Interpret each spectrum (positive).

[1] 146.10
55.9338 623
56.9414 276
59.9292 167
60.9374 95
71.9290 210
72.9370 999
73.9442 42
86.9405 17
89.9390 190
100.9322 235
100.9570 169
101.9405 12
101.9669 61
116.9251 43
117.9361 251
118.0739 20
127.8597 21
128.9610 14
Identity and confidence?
Reads as inorganic or metal-containing ion. Estimated probability 0.80. It comes off at 1195 s.

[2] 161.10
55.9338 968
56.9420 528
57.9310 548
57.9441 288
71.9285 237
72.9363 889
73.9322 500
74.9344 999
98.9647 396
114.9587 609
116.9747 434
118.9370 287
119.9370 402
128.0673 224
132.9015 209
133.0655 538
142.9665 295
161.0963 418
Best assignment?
Reads as inorganic or metal-containing ion. Estimated probability 0.80. It comes off at 1195 s.

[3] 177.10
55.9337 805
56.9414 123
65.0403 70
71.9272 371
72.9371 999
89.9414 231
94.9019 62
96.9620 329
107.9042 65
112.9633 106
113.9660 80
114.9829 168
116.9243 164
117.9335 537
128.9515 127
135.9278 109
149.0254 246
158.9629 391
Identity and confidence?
Reads as inorganic or metal-containing ion. Estimated probability 0.80. It comes off at 1195 s.

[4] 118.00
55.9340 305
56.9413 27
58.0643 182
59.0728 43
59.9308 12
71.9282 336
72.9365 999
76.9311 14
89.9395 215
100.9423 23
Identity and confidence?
Reads as inorganic or metal-containing ion. Estimated probability 0.80. It comes off at 1195 s.

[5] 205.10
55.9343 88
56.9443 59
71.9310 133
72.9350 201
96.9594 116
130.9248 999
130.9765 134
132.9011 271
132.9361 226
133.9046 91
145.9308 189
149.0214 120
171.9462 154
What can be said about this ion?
Reads as inorganic or metal-containing ion. Estimated probability 0.80. It comes off at 1196 s.

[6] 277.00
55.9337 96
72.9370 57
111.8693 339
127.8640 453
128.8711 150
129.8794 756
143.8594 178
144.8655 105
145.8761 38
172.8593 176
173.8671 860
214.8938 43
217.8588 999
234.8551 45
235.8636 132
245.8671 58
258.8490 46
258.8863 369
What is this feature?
Reads as inorganic or metal-containing ion. Estimated probability 0.80. It comes off at 1196 s.

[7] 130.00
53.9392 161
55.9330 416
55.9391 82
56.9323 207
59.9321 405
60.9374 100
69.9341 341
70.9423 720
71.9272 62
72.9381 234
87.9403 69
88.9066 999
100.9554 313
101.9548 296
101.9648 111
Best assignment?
Reads as inorganic or metal-containing ion. Estimated probability 0.80. It comes off at 1196 s.

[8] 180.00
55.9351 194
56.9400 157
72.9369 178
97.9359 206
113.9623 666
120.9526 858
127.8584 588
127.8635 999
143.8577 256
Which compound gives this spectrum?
Reads as inorganic or metal-containing ion. Estimated probability 0.80. It comes off at 1196 s.

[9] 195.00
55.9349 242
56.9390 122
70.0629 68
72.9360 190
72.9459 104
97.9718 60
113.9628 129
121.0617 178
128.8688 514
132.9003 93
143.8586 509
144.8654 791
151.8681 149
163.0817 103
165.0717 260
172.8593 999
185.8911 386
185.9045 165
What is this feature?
Reads as inorganic or metal-containing ion. Estimated probability 0.80. It comes off at 1196 s.

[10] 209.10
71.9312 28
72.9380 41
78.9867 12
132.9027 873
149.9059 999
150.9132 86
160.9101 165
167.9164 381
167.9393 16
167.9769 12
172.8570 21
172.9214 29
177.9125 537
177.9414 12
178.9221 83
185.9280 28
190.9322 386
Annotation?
Reads as inorganic or metal-containing ion. Estimated probability 0.80. It comes off at 1196 s.

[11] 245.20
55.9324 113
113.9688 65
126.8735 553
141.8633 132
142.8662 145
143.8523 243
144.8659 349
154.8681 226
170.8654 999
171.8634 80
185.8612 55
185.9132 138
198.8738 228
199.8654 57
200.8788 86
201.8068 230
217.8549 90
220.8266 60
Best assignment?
Reads as inorganic or metal-containing ion. Estimated probability 0.80. It comes off at 1196 s.

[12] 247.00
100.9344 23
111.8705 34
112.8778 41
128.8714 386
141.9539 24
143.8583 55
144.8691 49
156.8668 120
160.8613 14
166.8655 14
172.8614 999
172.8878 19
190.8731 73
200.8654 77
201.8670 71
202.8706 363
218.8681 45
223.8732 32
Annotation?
Reads as inorganic or metal-containing ion. Estimated probability 0.80. It comes off at 1196 s.

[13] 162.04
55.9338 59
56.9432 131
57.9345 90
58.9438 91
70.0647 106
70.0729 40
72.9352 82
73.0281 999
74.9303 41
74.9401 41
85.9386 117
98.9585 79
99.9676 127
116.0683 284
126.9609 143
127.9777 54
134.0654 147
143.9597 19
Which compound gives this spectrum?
Unknown. It comes off at 1197 s.

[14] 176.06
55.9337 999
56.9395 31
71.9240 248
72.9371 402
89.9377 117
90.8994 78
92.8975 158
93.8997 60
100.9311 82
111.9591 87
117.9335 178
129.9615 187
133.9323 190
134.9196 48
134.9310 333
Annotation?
Reads as inorganic or metal-containing ion. Estimated probability 0.80. It comes off at 1197 s.

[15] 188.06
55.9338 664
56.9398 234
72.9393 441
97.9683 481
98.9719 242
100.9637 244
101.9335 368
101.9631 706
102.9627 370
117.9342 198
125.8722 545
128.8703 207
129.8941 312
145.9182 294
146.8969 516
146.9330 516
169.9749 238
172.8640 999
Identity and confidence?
Reads as inorganic or metal-containing ion. This scan alone may not settle the call. Estimated probability 0.78. It comes off at 1197 s.

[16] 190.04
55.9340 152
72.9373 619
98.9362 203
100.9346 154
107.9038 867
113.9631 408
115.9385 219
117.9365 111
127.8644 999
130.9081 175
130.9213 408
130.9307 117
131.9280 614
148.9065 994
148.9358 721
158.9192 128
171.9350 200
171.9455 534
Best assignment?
Reads as inorganic or metal-containing ion. This scan alone may not settle the call. Estimated probability 0.78. It comes off at 1197 s.

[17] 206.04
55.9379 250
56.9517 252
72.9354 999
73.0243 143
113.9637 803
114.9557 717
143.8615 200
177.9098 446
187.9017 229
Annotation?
Reads as inorganic or metal-containing ion. This scan alone may not settle the call. Estimated probability 0.78. It comes off at 1197 s.

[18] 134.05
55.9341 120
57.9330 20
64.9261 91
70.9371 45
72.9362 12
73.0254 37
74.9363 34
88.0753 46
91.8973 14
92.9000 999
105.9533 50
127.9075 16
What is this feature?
Reads as inorganic or metal-containing ion. Estimated probability 0.80. It comes off at 1197 s.

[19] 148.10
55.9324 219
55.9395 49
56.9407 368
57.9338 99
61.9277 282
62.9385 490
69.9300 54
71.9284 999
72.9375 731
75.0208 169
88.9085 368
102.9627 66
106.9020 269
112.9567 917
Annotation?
Reads as inorganic or metal-containing ion. Estimated probability 0.80. It comes off at 1197 s.

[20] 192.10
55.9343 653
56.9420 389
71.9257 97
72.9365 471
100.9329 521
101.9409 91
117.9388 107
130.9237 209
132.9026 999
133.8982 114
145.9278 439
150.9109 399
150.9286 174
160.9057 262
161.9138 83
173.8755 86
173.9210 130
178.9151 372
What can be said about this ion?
Reads as inorganic or metal-containing ion. Estimated probability 0.80. It comes off at 1197 s.

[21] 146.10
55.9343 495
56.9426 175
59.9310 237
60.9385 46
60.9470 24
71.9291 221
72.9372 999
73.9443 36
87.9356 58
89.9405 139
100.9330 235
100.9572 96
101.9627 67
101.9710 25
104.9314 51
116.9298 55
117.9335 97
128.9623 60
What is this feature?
Reads as inorganic or metal-containing ion. Estimated probability 0.80. It comes off at 1198 s.

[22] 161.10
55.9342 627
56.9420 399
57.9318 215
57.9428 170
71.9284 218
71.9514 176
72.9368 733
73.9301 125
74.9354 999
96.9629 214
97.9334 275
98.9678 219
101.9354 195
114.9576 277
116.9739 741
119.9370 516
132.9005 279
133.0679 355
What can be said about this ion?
Reads as inorganic or metal-containing ion. Estimated probability 0.80. It comes off at 1198 s.

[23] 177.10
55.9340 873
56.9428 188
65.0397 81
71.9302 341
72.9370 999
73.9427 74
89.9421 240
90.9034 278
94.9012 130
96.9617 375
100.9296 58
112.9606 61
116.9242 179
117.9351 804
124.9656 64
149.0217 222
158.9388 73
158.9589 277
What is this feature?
Reads as inorganic or metal-containing ion. Estimated probability 0.80. It comes off at 1198 s.

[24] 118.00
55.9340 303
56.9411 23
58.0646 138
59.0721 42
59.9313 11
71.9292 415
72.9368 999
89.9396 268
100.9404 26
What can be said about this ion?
Reads as inorganic or metal-containing ion. Estimated probability 0.80. It comes off at 1198 s.

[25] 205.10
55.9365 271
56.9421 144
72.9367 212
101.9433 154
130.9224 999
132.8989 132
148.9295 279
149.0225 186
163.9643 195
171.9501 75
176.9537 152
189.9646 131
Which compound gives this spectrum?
Reads as inorganic or metal-containing ion. Estimated probability 0.80. It comes off at 1198 s.

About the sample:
Acquired on: ABI Sciex 5600 TripleTOF
Run type: standard
This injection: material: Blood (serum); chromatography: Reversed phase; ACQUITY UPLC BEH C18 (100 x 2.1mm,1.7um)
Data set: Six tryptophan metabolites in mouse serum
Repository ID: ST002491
